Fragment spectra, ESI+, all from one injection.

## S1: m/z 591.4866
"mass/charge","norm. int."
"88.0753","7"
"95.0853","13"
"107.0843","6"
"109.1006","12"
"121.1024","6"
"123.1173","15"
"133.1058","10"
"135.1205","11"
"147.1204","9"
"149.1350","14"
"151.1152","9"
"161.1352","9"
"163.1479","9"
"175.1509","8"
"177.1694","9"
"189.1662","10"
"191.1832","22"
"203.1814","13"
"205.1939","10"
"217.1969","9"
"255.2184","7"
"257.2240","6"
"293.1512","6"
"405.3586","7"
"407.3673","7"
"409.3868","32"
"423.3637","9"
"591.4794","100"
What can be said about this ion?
Low-mass fragments fit 123.1173 C9H15+, 121.1024 C9H13+, 88.0753 C4H10NO+. Elutes at 18.8 min.

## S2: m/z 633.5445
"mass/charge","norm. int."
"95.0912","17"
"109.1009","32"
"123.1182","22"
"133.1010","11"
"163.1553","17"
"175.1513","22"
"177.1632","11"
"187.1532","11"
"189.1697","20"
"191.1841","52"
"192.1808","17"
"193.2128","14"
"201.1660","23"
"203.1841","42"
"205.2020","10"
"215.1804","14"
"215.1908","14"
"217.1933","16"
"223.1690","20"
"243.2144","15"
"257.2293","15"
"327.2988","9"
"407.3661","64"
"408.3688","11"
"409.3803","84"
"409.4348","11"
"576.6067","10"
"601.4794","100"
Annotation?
Low-mass fragments fit 163.1553 C6H19N4O+, 123.1182 C9H15+. Elutes at 18.3 min.

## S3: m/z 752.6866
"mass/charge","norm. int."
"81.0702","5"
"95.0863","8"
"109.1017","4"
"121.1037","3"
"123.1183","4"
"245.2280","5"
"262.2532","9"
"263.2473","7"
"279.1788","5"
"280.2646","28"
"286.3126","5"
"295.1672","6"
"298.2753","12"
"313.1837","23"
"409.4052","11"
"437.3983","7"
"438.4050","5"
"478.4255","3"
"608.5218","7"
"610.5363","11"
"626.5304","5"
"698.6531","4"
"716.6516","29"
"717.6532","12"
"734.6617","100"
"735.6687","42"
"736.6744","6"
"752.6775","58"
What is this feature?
Low-mass fragments fit 95.0863 C7H11+. Ranked ion formulas (unconfirmed): C50H90NO3+ 0.27. Elutes at 19.2 min.

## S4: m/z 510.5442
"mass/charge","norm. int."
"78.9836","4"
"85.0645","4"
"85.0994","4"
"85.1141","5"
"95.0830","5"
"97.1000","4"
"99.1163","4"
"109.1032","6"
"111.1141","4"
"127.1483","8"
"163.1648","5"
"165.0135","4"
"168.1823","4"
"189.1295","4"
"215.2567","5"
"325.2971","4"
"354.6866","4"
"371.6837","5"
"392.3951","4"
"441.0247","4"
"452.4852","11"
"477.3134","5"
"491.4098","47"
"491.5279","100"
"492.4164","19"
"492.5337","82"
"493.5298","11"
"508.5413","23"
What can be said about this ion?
Precursor loses H2O to 492.5337. Low-mass fragments fit 127.1483 C9H19+. Elutes at 19.3 min.

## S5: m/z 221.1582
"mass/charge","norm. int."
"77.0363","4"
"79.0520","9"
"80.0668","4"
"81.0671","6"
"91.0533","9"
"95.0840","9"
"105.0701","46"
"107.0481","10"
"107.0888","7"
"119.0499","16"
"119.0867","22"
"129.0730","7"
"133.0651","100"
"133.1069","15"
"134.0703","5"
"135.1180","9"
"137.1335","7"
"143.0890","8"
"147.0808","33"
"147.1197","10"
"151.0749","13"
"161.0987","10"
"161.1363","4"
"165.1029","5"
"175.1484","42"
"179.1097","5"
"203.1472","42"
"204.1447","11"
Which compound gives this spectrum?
Precursor loses H2O to 203.1472. Elutes at 19.9 min.

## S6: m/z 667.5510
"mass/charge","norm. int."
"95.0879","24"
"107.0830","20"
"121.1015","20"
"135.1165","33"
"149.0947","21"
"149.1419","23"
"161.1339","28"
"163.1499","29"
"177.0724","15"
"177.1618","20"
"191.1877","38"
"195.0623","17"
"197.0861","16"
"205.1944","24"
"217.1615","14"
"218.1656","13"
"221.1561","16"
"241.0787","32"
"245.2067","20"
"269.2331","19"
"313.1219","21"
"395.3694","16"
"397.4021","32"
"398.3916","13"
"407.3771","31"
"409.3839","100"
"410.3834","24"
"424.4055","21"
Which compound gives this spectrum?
Low-mass fragments fit 121.1015 C9H13+. Elutes at 18.7 min.

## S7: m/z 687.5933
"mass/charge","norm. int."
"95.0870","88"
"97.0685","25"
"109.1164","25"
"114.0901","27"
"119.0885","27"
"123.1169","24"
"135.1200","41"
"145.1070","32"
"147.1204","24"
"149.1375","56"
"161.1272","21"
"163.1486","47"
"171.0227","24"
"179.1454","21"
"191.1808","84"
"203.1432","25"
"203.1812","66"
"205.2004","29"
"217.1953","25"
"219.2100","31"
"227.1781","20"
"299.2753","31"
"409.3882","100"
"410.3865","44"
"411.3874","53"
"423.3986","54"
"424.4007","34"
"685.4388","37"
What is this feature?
Best ion formula, uncertain: C44H79O5+. A better scan would help confirm this. Elutes at 19.3 min.
Peaks: 95.0870 C7H11+; 123.1169 C9H15+; 163.1486 C12H19+; 191.1808 C14H23+; 203.1432 C14H19O+; 203.1812 C15H23+; 217.1953 C16H25+; 219.2100 C16H27+; 227.1781 C17H23+; 299.2753 C22H35+; 411.3874 C26H51O3+; 423.3986 C31H51+

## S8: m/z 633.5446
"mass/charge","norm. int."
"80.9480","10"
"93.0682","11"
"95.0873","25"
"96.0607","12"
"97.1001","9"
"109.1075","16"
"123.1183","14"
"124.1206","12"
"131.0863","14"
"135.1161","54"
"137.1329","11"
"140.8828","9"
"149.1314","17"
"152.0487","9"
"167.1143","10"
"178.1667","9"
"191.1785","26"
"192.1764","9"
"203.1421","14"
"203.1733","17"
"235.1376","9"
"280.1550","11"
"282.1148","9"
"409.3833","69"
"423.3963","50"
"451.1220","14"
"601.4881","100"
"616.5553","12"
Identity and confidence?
Best ion formula, uncertain: C40H73O5+. A better scan would help confirm this. Much of the strong signal is not assigned to this ion. Elutes at 19.5 min.

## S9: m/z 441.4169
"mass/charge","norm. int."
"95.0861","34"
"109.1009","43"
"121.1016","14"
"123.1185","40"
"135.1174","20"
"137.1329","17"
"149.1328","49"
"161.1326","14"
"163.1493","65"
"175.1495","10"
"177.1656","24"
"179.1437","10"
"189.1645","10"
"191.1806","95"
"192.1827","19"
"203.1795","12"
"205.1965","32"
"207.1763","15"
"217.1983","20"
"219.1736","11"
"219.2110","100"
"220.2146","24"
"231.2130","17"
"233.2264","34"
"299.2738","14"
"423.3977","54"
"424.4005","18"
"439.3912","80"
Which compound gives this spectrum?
Low-mass fragments fit 163.1493 C12H19+, 149.1328 C11H17+, 137.1329 C10H17+, 135.1174 C10H15+, 121.1016 C9H13+, 95.0861 C7H11+. Elutes at 18.1 min.

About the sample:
Sample origin: Euphorbia myrsinites
MS platform: Maxis II q-TOF
Preparation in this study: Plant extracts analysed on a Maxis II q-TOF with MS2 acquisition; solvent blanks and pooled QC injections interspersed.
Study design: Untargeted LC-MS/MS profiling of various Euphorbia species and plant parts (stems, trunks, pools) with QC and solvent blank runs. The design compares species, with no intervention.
Material: stem
Project: Various plant parts
Tags: Euphorbia, LC-MS
